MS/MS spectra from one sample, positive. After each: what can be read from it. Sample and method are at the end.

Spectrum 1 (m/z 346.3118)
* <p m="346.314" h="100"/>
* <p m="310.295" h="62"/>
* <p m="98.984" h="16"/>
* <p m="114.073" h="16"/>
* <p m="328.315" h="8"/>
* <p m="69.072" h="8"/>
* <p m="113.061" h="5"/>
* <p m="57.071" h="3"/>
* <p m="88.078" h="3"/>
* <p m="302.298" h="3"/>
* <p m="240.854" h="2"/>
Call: Low-mass fragments fit 113.061 C6H9O2+, 57.071 C4H9+. Formula: undetermined. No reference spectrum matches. RT = 1707 s

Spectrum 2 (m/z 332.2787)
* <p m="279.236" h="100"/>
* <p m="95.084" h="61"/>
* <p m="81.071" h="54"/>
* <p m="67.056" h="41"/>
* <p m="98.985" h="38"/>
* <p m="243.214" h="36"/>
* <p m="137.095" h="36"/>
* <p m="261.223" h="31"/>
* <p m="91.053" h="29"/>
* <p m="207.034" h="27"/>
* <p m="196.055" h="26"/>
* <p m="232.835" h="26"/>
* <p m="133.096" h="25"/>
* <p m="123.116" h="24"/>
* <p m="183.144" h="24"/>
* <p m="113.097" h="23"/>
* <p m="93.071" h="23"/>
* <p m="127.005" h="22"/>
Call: Fragments: 261.223 C18H29O+, 123.116 C9H15+, 95.084 C7H11+. Tentative composition C18H38NO4+. Some main peaks are unassigned, so the spectrum may be mixed. RT = 1709 s

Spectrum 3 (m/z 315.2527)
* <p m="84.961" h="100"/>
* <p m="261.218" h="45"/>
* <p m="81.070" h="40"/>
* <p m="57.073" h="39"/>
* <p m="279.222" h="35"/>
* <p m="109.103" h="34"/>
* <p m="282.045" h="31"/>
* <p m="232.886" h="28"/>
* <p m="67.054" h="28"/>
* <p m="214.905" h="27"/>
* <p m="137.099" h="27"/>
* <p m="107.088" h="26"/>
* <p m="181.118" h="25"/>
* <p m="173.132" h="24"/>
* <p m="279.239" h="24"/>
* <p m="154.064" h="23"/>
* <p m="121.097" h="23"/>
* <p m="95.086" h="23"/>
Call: Peaks explained: 173.132 C13H17+, 81.070 C6H9+, 67.054 C5H7+. Tentative composition C18H35O4+. RT = 1710 s

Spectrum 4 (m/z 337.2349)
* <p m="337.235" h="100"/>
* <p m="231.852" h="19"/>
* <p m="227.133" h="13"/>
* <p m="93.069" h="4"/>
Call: Tentative composition C18H34NaO4+. Another ion of the same compound would help confirm this. RT = 1711 s

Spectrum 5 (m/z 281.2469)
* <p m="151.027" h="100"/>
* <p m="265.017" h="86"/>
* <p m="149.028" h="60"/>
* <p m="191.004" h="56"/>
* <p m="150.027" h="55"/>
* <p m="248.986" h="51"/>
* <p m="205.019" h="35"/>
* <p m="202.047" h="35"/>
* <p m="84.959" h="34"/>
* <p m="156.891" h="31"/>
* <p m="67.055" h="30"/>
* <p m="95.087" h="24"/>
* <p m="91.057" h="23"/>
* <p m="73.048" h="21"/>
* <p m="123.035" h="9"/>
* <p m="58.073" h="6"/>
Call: Tentative composition C18H33O2+. This spectrum alone may not be enough to confirm it. Some main peaks are unassigned, so the spectrum may be mixed. RT = 1713 s

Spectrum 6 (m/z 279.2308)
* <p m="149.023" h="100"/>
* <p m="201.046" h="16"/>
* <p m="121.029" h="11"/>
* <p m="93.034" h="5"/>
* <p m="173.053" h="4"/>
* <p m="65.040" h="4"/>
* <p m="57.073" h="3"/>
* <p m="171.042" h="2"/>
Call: Tentative composition C18H31O2+. This spectrum alone may not be enough to confirm it. Some main peaks are unassigned, so the spectrum may be mixed. RT = 1717 s

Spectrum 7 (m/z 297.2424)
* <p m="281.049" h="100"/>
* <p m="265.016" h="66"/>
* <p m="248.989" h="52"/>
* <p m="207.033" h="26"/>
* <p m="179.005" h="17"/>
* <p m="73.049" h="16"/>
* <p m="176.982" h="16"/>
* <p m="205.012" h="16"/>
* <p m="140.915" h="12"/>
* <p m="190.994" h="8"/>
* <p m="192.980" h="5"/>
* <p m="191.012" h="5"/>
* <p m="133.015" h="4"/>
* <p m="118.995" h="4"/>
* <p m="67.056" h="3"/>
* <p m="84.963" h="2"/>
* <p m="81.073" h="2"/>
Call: Reads as siloxane background ion. RT = 1719 s

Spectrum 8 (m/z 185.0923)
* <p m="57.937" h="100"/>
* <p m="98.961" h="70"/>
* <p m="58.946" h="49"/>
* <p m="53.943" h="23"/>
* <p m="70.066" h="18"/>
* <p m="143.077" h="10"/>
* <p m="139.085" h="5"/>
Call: Reads as inorganic or metal-containing ion. RT = 1720 s

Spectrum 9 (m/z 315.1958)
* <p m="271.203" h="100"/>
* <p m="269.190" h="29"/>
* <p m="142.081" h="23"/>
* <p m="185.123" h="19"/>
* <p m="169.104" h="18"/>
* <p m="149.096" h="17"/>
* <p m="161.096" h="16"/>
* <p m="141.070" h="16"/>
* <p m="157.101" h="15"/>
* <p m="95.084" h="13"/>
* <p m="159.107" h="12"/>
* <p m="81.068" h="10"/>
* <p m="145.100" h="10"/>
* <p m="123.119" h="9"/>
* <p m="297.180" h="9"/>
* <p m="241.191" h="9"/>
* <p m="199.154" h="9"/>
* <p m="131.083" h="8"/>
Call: Losses from the precursor: CH2O2 to 269.190. Peaks explained: 269.190 C19H25O+, 149.096 C10H13O+. Composition C20H27O3+; not identified further. RT = 1720 s

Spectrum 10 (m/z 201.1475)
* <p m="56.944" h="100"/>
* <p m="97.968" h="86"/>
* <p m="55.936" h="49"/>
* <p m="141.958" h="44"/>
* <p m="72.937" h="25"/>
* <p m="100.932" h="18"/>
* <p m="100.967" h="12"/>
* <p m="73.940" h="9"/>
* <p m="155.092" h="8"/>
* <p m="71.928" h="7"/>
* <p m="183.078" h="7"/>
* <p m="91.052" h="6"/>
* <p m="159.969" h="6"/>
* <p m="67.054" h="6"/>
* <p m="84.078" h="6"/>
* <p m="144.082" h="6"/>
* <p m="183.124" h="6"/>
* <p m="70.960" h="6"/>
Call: Reads as inorganic or metal-containing ion. RT = 1722 s

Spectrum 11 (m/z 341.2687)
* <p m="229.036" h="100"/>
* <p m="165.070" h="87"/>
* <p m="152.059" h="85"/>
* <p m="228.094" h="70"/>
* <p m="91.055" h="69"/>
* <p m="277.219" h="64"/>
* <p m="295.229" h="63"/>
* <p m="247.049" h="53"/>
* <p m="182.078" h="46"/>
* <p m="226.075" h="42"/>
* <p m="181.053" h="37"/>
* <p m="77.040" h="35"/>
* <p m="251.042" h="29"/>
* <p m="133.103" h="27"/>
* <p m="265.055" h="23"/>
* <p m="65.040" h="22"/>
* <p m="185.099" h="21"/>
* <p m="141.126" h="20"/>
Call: Losses from the precursor: C2H6O to 295.229. Low-mass fragments fit 91.055 C7H7+. Commonly read as 91.055 (benzyl or tropylium), though other structures fit. Formula: undetermined. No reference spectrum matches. RT = 1724 s

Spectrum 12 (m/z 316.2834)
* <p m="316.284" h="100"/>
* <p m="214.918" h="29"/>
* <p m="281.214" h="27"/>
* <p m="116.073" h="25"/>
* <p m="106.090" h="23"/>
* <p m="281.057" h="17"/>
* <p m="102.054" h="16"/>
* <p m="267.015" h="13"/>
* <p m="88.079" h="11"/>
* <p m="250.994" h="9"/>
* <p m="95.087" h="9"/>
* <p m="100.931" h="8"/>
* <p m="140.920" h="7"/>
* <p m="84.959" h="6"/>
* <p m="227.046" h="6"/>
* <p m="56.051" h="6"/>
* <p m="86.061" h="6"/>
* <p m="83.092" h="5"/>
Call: Tentative composition C18H38NO3+. This scan alone may not settle the call. RT = 1729 s

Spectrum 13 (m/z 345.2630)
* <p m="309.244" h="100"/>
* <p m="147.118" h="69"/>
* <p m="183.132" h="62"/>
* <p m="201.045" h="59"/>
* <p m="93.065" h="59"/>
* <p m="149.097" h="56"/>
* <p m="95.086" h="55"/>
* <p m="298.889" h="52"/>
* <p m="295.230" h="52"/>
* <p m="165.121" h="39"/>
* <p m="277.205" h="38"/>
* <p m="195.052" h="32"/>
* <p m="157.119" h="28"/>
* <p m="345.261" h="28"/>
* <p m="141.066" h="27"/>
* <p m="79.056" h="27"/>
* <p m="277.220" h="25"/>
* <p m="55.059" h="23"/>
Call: Losses from the precursor: 2 H2O to 309.244. Peaks explained: 309.244 C19H33O3+, 149.097 C10H13O+, 147.118 C11H15+, 95.086 C7H11+. Tentative composition C19H37O5+. RT = 1735 s

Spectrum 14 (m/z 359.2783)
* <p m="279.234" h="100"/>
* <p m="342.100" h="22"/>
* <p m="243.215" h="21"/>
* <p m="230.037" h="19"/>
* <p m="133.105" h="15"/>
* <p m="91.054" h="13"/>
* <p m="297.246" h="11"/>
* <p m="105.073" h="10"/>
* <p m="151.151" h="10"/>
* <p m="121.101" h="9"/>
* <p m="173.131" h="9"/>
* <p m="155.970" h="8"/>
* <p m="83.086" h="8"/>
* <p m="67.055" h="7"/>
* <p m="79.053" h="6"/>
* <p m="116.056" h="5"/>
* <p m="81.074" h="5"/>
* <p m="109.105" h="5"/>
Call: Peaks explained: 279.234 C18H31O2+, 173.131 C13H17+, 121.101 C9H13+, 91.054 C7H7+, 83.086 C6H11+, 67.055 C5H7+. Tentative composition C20H39O5+. RT = 1735 s

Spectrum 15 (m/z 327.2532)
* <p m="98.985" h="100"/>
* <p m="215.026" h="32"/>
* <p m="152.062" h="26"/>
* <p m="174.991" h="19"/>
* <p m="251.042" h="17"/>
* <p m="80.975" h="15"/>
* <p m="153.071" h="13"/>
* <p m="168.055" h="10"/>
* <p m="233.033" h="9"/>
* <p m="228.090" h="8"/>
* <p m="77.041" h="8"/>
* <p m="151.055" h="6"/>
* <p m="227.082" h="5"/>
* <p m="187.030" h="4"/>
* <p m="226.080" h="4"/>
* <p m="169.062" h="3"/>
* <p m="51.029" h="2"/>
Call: Tentative composition C19H35O4+. Another ion of the same compound would help confirm this. Some main peaks are unassigned, so the spectrum may be mixed. RT = 1738 s

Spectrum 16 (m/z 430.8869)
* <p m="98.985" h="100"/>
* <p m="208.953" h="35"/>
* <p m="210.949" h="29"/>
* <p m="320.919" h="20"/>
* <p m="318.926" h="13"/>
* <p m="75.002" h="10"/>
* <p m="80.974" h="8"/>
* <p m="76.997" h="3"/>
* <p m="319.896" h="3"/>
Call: Reads as inorganic or metal-containing ion. RT = 1740 s

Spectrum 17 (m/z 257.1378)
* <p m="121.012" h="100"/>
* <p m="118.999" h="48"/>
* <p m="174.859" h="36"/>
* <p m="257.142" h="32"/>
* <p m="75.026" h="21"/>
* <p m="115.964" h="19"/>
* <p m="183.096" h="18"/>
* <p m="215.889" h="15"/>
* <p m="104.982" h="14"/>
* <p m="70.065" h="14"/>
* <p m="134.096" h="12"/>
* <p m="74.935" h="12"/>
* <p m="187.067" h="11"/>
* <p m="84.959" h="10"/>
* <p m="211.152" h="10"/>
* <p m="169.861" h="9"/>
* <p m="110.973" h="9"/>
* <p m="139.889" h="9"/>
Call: Low-mass fragments fit 134.096 C9H12N+, 70.065 C4H8N+. Formula: undetermined. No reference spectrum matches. RT = 1746 s

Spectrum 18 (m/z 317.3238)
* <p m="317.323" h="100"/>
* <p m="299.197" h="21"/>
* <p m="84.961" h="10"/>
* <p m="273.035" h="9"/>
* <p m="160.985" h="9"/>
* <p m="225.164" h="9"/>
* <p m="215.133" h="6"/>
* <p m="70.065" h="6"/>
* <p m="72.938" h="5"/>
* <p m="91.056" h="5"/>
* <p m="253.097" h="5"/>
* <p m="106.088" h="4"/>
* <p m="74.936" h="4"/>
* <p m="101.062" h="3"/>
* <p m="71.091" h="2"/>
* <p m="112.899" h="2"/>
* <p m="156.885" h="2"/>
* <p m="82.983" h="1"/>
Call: Low-mass fragments fit 70.065 C4H8N+. Commonly read as 70.065 (proline immonium), though other structures fit. Formula: undetermined. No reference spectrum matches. RT = 1750 s

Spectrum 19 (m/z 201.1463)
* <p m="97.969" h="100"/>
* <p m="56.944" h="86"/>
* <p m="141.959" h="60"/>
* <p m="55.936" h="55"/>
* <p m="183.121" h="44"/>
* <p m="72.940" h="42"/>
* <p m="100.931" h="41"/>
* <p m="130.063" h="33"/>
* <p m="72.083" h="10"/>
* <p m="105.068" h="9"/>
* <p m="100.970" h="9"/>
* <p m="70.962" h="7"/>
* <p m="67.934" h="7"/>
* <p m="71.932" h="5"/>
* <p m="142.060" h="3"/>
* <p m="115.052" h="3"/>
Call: Reads as inorganic or metal-containing ion. RT = 1753 s

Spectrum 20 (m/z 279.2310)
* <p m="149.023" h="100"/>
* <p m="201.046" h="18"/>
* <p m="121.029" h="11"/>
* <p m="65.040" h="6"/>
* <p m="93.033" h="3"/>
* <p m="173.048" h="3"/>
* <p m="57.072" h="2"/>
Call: Tentative composition C18H31O2+. This spectrum alone may not be enough to confirm it. Some main peaks are unassigned, so the spectrum may be mixed. RT = 1753 s

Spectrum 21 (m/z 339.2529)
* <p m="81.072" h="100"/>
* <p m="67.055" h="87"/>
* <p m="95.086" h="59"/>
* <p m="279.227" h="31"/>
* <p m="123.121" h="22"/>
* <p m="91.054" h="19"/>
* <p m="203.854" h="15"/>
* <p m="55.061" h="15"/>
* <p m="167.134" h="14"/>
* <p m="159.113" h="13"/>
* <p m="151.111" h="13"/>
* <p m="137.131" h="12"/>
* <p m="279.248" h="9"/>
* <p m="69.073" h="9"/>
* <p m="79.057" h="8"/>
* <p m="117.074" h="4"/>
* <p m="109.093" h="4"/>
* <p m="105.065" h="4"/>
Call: Fragment formulas: 151.111 C10H15O+, 137.131 C10H17+, 95.086 C7H11+, 91.054 C7H7+, 67.055 C5H7+. Composition C20H35O4+; not identified further. RT = 1753 s

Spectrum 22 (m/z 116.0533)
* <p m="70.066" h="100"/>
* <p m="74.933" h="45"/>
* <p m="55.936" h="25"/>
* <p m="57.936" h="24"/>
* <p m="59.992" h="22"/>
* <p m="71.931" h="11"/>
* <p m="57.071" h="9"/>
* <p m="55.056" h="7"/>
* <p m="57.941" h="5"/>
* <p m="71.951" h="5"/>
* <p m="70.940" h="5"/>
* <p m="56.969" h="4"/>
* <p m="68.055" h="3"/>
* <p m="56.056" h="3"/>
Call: Low-mass fragments fit 70.066 C4H8N+, 57.071 C4H9+. Commonly read as 70.066 (proline immonium), though other structures fit. Formula: undetermined. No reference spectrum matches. RT = 1756 s

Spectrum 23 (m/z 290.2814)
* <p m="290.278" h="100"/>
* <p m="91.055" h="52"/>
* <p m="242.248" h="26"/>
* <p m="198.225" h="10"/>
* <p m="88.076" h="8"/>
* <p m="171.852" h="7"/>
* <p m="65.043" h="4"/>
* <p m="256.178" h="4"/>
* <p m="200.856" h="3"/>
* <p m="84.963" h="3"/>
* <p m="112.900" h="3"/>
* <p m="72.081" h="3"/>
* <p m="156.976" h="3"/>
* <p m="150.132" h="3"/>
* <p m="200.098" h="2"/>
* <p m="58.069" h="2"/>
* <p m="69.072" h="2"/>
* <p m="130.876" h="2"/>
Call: Low-mass fragments fit 88.076 C4H10NO+, 72.081 C4H10N+. Formula: undetermined. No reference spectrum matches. RT = 1759 s

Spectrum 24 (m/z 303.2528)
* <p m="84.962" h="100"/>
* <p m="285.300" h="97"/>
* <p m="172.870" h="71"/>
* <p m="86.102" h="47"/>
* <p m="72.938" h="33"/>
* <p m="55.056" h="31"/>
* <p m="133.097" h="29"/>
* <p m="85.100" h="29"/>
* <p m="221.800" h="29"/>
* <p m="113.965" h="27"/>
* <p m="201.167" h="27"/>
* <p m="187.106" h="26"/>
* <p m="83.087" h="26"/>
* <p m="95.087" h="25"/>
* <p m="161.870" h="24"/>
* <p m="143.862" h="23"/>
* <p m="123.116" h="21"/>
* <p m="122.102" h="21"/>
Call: Low-mass fragments fit 95.087 C7H11+. Formula: undetermined. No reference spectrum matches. RT = 1763 s

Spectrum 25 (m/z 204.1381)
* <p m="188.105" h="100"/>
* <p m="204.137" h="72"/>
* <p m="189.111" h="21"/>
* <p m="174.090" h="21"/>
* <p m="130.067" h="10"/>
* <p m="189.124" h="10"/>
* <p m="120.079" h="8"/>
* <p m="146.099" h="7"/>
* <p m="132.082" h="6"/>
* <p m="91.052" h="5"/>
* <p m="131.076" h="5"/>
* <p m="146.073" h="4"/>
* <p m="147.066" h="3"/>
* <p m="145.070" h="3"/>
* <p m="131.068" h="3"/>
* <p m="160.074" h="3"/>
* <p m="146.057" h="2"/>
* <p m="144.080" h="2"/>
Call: Tentative composition C13H18NO+. This spectrum alone may not be enough to confirm it. Some main peaks are unassigned, so the spectrum may be mixed. RT = 1776 s

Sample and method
Source given for the study: vinegar
Acquired on: Agilent 5977B,  TripleTOF5600
Material: commercial vinegar
Title: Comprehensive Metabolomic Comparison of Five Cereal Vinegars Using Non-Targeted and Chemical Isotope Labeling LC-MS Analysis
Keywords: GC-MS, LC-MS
Accession: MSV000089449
